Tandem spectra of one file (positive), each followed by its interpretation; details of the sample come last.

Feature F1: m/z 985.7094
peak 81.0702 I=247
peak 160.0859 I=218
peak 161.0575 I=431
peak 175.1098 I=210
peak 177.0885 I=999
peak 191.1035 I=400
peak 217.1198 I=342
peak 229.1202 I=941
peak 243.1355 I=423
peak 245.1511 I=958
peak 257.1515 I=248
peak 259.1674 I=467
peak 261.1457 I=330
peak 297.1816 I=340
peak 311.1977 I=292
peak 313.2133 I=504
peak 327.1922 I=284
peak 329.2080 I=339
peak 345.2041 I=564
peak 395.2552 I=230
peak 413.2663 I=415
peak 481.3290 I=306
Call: Low-mass fragments fit 81.0702 C6H9+. Retention time: 519 s.

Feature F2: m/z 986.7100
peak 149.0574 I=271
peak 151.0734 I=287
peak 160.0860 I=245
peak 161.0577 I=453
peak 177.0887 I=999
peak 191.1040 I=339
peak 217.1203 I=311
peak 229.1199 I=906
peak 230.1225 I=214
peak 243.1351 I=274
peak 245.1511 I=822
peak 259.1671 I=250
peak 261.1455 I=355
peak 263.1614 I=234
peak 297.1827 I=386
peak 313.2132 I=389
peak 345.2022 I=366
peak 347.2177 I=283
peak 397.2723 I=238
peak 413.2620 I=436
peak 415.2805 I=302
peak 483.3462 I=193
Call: Not annotated. Retention time: 520 s.

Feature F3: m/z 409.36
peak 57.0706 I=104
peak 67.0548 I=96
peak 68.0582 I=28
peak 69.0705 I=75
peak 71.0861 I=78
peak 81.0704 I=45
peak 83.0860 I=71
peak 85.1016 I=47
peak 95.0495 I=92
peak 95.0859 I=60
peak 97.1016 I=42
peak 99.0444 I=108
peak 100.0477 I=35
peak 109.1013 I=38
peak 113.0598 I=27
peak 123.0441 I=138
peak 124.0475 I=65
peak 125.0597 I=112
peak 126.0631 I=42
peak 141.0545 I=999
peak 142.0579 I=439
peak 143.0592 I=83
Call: Low-mass fragments fit 141.0545 C7H9O3+, 125.0597 C7H9O2+, 123.0441 C7H7O2+, 99.0444 C5H7O2+, 95.0859 C7H11+, 95.0495 C6H7O+, 83.0860 C6H11+, 71.0861 C5H11+, 69.0705 C5H9+, 67.0548 C5H7+, 57.0706 C4H9+. Retention time: 521 s.

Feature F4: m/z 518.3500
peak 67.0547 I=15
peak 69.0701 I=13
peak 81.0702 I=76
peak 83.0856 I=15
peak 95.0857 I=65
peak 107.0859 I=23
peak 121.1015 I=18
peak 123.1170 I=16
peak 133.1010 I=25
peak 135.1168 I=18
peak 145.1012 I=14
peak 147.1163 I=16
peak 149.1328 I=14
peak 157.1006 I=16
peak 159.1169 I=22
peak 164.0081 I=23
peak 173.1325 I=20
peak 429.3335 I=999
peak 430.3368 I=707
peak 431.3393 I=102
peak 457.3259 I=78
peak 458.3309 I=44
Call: Low-mass fragments fit 95.0857 C7H11+, 81.0702 C6H9+. Retention time: 522 s.

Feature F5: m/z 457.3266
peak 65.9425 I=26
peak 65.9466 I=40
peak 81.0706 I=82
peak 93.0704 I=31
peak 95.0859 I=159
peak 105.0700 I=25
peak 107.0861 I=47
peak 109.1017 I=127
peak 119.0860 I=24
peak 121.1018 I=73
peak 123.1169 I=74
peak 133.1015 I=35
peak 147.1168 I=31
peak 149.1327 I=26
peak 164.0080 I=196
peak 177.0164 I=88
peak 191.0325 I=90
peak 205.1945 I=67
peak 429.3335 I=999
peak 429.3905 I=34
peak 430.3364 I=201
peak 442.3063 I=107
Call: Low-mass fragments fit 109.1017 C8H13+, 95.0859 C7H11+, 81.0706 C6H9+. Retention time: 522 s.

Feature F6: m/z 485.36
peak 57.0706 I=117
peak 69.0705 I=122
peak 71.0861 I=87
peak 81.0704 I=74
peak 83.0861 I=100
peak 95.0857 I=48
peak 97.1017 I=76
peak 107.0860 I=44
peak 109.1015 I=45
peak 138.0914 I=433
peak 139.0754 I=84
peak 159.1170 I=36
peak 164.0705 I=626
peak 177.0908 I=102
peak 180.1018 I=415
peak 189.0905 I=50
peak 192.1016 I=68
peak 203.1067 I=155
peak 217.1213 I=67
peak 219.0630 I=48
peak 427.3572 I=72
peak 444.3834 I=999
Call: Low-mass fragments fit 138.0914 C8H12NO+, 97.1017 C7H13+, 83.0861 C6H11+, 81.0704 C6H9+, 71.0861 C5H11+, 69.0705 C5H9+. Retention time: 522 s.

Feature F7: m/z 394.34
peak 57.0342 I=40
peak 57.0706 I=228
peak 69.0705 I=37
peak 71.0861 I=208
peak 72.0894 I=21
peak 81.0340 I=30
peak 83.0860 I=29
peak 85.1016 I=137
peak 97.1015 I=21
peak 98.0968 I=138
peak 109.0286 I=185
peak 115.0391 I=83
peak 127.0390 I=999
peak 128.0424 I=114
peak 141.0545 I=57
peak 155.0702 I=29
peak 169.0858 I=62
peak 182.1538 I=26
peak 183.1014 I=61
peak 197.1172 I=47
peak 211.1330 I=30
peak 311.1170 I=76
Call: Ion formula C25H45O3+; adduct and structure open. The selected precursor is its M+1 isotope peak. Estimated probability 0.92. Retention time: 523 s.

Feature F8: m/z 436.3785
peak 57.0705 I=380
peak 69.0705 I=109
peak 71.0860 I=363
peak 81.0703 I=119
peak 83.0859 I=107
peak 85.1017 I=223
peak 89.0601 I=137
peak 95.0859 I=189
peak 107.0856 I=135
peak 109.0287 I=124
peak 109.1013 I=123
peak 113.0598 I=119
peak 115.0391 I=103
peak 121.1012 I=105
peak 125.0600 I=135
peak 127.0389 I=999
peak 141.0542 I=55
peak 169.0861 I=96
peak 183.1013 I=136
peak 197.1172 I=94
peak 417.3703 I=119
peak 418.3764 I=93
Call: Low-mass fragments fit 127.0389 C6H7O3+, 125.0600 C7H9O2+, 115.0391 C5H7O3+, 113.0598 C6H9O2+, 109.1013 C8H13+, 109.0287 C6H5O2+, 107.0856 C8H11+, 95.0859 C7H11+, 89.0601 C4H9O2+, 85.1017 C6H13+, 83.0859 C6H11+, 81.0703 C6H9+, 71.0860 C5H11+, 69.0705 C5H9+, 57.0705 C4H9+. Retention time: 523 s.

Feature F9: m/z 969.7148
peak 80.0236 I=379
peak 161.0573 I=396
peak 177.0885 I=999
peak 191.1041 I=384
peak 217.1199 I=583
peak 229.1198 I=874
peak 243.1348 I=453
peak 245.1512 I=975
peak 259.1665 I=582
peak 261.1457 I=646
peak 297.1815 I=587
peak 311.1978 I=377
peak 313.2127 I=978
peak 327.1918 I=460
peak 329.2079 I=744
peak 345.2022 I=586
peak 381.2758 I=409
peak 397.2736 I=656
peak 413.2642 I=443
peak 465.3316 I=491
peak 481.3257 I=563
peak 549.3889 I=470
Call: Unassigned. Retention time: 523 s.

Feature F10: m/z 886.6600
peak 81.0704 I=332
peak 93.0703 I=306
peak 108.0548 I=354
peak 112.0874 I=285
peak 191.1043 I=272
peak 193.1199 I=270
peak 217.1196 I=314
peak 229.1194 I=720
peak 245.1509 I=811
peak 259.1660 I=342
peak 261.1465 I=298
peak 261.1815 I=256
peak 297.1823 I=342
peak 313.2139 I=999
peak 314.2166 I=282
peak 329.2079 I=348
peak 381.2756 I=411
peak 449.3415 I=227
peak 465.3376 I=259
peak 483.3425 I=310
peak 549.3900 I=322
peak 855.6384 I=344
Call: Low-mass fragments fit 112.0874 C5H10N3+, 93.0703 C7H9+, 81.0704 C6H9+. Retention time: 523 s.

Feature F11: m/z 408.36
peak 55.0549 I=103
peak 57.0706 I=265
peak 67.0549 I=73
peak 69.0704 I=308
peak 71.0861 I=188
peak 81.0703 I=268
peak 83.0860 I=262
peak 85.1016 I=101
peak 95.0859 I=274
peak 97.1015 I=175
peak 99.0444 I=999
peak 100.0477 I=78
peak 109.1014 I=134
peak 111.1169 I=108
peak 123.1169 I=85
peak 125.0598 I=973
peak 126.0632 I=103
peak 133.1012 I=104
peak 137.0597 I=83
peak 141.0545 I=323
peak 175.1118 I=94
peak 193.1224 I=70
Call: Low-mass fragments fit 141.0545 C7H9O3+, 125.0598 C7H9O2+, 111.1169 C8H15+, 109.1014 C8H13+, 99.0444 C5H7O2+, 97.1015 C7H13+, 95.0859 C7H11+, 85.1016 C6H13+, 83.0860 C6H11+, 81.0703 C6H9+, 71.0861 C5H11+, 69.0704 C5H9+, 67.0549 C5H7+, 57.0706 C4H9+, 55.0549 C4H7+. Retention time: 524 s.

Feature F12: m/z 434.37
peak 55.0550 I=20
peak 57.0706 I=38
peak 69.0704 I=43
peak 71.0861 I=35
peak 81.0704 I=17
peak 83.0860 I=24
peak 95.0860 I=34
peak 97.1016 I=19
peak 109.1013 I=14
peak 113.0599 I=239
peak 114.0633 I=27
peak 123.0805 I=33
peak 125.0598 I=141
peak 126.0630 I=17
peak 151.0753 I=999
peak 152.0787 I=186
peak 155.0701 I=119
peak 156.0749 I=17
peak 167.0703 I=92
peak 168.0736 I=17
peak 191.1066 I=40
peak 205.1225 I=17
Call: Ion formula probably C28H49O3+. The selected precursor is its M+1 isotope peak. Estimated probability 0.81. Retention time: 525 s.

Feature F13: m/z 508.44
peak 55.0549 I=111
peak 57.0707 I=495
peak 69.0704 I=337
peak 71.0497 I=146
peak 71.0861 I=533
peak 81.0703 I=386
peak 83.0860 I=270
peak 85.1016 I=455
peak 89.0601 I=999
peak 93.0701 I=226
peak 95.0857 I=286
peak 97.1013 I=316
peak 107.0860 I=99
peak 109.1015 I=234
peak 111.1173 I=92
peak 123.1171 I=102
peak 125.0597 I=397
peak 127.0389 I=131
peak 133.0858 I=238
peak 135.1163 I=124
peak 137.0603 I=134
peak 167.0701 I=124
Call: Low-mass fragments fit 137.0603 C8H9O2+, 127.0389 C6H7O3+, 125.0597 C7H9O2+, 111.1173 C8H15+, 109.1015 C8H13+, 107.0860 C8H11+, 97.1013 C7H13+, 95.0857 C7H11+, 93.0701 C7H9+, 89.0601 C4H9O2+, 85.1016 C6H13+, 83.0860 C6H11+, 81.0703 C6H9+, 71.0861 C5H11+, 71.0497 C4H7O+, 69.0704 C5H9+, 55.0549 C4H7+. Retention time: 529 s.

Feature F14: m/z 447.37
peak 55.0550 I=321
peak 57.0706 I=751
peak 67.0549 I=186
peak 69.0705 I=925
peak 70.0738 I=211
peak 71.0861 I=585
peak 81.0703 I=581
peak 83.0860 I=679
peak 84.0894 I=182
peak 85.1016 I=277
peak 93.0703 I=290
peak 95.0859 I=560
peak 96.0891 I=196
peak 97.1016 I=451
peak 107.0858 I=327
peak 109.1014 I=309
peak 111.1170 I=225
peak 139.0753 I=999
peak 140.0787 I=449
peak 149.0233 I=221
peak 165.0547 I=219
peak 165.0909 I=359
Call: Low-mass fragments fit 111.1170 C8H15+, 109.1014 C8H13+, 107.0858 C8H11+, 97.1016 C7H13+, 95.0859 C7H11+, 93.0703 C7H9+, 85.1016 C6H13+, 83.0860 C6H11+, 81.0703 C6H9+, 71.0861 C5H11+, 69.0705 C5H9+, 67.0549 C5H7+, 57.0706 C4H9+. Retention time: 534 s.

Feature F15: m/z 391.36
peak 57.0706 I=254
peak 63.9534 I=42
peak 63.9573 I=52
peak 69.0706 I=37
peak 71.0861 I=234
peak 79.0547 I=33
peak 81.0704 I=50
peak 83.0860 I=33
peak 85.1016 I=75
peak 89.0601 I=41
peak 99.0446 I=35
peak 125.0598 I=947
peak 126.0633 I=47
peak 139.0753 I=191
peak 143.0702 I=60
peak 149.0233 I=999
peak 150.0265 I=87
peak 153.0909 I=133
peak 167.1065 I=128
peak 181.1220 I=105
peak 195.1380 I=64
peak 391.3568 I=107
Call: Low-mass fragments fit 143.0702 C7H11O3+, 125.0598 C7H9O2+, 85.1016 C6H13+, 81.0704 C6H9+, 71.0861 C5H11+, 57.0706 C4H9+. Retention time: 541 s.

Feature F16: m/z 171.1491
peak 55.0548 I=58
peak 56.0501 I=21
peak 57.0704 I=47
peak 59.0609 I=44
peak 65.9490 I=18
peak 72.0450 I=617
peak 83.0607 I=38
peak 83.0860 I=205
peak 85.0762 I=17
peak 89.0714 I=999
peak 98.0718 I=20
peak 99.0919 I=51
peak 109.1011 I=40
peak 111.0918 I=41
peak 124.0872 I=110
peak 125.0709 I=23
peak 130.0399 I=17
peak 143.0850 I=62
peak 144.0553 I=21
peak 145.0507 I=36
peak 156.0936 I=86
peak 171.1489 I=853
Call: Low-mass fragments fit 99.0919 C5H11N2+, 89.0714 C3H9N2O+, 83.0860 C6H11+, 72.0450 C3H6NO+, 55.0548 C4H7+. Retention time: 544 s.

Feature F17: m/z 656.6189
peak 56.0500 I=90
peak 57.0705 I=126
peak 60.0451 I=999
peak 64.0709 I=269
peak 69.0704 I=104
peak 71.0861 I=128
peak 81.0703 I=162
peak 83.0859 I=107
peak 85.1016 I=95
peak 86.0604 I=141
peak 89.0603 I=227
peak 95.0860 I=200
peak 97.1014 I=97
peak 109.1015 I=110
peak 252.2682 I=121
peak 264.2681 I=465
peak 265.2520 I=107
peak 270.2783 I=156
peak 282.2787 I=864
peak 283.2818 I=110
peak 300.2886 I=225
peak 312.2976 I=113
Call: Low-mass fragments fit 109.1015 C8H13+, 97.1014 C7H13+, 95.0860 C7H11+, 89.0603 C4H9O2+, 86.0604 C4H8NO+, 85.1016 C6H13+, 83.0859 C6H11+, 81.0703 C6H9+, 71.0861 C5H11+, 69.0704 C5H9+, 60.0451 C2H6NO+, 57.0705 C4H9+, 56.0500 C3H6N+. Retention time: 544 s.

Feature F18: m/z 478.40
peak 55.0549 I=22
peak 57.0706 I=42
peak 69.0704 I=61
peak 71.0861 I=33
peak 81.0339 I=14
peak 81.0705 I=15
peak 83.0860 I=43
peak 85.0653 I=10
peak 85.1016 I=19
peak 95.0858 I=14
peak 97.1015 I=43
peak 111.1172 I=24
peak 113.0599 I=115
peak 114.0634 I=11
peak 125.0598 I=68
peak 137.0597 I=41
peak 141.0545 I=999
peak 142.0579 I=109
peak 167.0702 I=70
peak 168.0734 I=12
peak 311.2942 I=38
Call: Low-mass fragments fit 141.0545 C7H9O3+, 125.0598 C7H9O2+, 113.0599 C6H9O2+, 69.0704 C5H9+. Retention time: 544 s.

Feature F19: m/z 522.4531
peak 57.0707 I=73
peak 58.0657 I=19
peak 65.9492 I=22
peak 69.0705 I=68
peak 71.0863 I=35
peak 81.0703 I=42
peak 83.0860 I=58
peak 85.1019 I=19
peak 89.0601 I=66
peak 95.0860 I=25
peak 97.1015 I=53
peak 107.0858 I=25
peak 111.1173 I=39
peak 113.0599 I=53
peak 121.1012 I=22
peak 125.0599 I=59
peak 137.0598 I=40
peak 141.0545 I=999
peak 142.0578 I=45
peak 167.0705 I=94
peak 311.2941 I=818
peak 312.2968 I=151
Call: Low-mass fragments fit 141.0545 C7H9O3+, 125.0599 C7H9O2+, 113.0599 C6H9O2+, 97.1015 C7H13+, 89.0601 C4H9O2+, 83.0860 C6H11+, 69.0705 C5H9+. Retention time: 545 s.

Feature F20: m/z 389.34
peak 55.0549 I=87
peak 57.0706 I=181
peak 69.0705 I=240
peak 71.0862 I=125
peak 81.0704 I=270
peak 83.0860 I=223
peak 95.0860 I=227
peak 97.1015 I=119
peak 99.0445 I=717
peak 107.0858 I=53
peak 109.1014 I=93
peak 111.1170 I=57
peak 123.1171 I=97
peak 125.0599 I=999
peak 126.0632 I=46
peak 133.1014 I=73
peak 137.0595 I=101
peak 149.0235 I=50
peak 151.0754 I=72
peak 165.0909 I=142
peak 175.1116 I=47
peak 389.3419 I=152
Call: Low-mass fragments fit 125.0599 C7H9O2+, 111.1170 C8H15+, 109.1014 C8H13+, 107.0858 C8H11+, 99.0445 C5H7O2+, 97.1015 C7H13+, 95.0860 C7H11+, 83.0860 C6H11+, 81.0704 C6H9+, 71.0862 C5H11+, 69.0705 C5H9+, 55.0549 C4H7+. Retention time: 549 s.

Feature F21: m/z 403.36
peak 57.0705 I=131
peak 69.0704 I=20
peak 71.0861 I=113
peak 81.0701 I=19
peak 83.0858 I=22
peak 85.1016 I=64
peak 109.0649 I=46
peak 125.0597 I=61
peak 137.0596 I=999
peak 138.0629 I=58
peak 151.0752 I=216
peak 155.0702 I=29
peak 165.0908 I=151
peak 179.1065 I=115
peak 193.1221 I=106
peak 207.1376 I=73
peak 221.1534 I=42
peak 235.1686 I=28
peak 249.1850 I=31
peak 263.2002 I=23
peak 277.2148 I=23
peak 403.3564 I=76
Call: Low-mass fragments fit 125.0597 C7H9O2+, 85.1016 C6H13+, 71.0861 C5H11+, 57.0705 C4H9+. Retention time: 551 s.

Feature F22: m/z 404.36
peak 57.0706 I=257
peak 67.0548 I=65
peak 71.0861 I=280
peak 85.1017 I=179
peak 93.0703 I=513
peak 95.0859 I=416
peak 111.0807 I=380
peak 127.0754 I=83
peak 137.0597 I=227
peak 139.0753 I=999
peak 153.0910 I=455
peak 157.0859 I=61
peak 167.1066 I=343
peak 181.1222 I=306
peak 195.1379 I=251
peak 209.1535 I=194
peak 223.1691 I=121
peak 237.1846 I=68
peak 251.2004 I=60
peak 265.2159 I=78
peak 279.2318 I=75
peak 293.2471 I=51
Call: Low-mass fragments fit 157.0859 C8H13O3+, 127.0754 C7H11O2+, 111.0807 C7H11O+, 95.0859 C7H11+, 93.0703 C7H9+, 85.1017 C6H13+, 71.0861 C5H11+, 67.0548 C5H7+, 57.0706 C4H9+. Retention time: 552 s.

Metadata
Sample origin: Euphorbiaceae
MS platform: Q-Exactive Plus
Preparation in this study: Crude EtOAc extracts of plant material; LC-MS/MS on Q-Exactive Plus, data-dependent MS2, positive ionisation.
Material: plant crude extract
Setting: New Caledonia
Method: Q-Exactive Plus, ddMS2, positive mode
Extract: ethyl acetate
Project: New Caledonian Euphorbiaceae part2
MassIVE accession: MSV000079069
